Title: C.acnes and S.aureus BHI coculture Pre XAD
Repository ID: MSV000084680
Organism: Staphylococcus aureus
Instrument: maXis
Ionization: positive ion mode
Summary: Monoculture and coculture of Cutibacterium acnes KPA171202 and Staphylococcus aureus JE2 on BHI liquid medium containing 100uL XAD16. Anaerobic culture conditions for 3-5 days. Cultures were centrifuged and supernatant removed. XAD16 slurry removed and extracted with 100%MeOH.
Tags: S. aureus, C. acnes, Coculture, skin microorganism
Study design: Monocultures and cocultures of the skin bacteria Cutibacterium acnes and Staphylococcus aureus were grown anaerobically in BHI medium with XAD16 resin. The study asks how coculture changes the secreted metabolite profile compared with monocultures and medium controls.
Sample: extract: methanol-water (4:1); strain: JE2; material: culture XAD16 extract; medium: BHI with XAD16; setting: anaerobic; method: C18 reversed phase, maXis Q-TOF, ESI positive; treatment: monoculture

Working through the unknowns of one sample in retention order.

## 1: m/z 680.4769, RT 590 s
103.0396: 0.024, 133.0889: 0.027, 229.1572: 0.037, 337.1807: 0.025, 383.1463: 0.045, 409.2433: 0.026, 439.2041: 0.308 = C26H32O4P+, 440.2026: 0.095, 495.2663: 1.000 = C30H40O4P+, 496.2659: 0.270, 497.2819: 0.065 = C30H42O4P+, 551.3267: 0.994 = C34H48O4P+, 552.3323: 0.331, 553.3298: 0.105, 607.3891: 0.665 = C38H56O4P+, 608.3932: 0.265, 609.4018: 0.061, 663.4514: 0.282 = C42H64O4P+, 664.4504: 0.141 = C41H63NO4P+, 665.4713: 0.049, 677.4233: 0.026, 677.4704: 0.043
ID: [M+NH4]+ of C42H63O4P, probably Tris(2,4-di-tert-butylphenyl)phosphate, CC(C)(C)c1ccc(OP(=O)(Oc2ccc(C(C)(C)C)cc2C(C)(C)C)Oc2ccc(C(C)(C)C)cc2C(C)(C)C)c(C(C)(C)C)c1. Likely class: Organic phosphoric acids and derivatives. (p = 0.80).
Structure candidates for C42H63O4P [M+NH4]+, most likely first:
Tris(2,4-di-tert-butylphenyl)phosphate, CC(C)(C)c1ccc(OP(=O)(Oc2ccc(C(C)(C)C)cc2C(C)(C)C)Oc2ccc(C(C)(C)C)cc2C(C)(C)C)c(C(C)(C)C)c1 80%
none of these 20%

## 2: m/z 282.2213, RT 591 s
95.0858: 0.031 = C7H11+, 122.1020: 0.016, 128.0255: 0.015, 133.0915: 0.021, 134.0963: 0.533 = C9H12N+, 135.0579: 0.015, 135.1000: 0.096, 150.1269: 0.036 = C10H16N+, 173.0855: 0.031, 189.1563: 0.016, 200.0789: 0.017, 206.0681: 0.016, 209.1641: 0.017, 210.1260: 0.107, 211.1344: 0.208 = C15H17N+•, 212.1331: 0.030, 224.1365: 0.025, 238.1082: 0.057, 240.2680: 0.016, 245.1311: 0.016, 265.1310: 0.019, 282.2209: 1.000 = precursor
ID: Ion C20H28N+, likely [M+H]+ of C20H27N; structure open. A better scan would help confirm this. (p = 0.81).
Structure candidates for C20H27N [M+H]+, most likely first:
N-phenyl-4-(2,4,4-trimethylpentan-2-yl)aniline, CC(C)(C)CC(C)(C)c1ccc(Nc2ccccc2)cc1 17%
DBDPA, CC(C)(C)c1ccc(Nc2ccc(C(C)(C)C)cc2)cc1 13%
N-butan-2-yl-2,4,6-trimethyl-N-(4-methylphenyl)aniline, CCC(C)N(c1ccc(C)cc1)c1c(C)cc(C)cc1C 4%
none of these 66%

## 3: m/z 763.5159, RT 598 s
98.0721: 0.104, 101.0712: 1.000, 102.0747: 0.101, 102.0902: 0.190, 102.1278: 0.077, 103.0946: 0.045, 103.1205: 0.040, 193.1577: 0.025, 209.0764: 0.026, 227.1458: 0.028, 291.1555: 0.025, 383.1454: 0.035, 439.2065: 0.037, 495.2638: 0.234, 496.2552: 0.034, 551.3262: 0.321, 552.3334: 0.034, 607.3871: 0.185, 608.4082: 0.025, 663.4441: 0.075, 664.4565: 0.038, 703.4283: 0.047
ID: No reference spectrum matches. No formula scored well. By mass alone: 102.1278 C6H16N+, 101.0712 C4H9N2O+.

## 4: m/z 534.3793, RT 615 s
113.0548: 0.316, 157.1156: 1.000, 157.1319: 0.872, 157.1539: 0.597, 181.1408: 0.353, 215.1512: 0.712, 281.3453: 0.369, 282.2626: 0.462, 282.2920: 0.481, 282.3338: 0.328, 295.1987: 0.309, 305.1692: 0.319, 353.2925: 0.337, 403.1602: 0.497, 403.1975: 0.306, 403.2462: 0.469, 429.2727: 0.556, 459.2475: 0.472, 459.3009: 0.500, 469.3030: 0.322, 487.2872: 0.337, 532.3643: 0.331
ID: Ion formula probably C31H52NO6+. Some main peaks are unassigned, so the spectrum may be mixed.

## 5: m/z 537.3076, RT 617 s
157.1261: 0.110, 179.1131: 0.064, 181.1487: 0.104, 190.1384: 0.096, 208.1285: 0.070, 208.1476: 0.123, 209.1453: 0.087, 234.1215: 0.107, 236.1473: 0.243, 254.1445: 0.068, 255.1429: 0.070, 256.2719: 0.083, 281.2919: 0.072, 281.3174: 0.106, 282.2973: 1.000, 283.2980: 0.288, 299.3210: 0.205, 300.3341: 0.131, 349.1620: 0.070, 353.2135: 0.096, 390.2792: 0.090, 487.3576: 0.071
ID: Ion formula probably C31H47NaO4P+. This ion alone may not settle the call.

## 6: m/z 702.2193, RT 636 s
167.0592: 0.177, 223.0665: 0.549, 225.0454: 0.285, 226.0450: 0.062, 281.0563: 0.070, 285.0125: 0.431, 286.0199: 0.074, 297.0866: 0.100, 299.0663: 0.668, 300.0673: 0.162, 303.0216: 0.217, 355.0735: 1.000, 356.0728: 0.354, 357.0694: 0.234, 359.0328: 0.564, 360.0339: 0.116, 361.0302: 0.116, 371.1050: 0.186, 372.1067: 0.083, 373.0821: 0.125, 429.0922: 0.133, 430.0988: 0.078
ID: Likely siloxane background ion. (p = 0.95)

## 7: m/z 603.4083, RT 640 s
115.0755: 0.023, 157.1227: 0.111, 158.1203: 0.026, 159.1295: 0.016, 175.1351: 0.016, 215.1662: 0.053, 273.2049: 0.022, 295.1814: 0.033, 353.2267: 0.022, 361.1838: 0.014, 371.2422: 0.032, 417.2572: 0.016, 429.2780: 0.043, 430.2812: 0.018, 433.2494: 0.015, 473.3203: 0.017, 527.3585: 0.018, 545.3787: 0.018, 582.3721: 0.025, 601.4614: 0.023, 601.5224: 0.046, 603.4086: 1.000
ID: Ion formula probably C30H60NaO10+. A better scan would help confirm this.

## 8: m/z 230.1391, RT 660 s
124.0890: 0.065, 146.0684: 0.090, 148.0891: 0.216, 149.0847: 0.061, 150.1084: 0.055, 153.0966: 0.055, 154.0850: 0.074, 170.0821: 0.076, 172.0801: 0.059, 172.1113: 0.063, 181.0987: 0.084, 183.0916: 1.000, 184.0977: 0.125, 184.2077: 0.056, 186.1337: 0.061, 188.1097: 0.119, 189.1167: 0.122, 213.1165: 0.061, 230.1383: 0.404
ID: Ion formula probably C12H16N5+. The call may need more than this one scan.
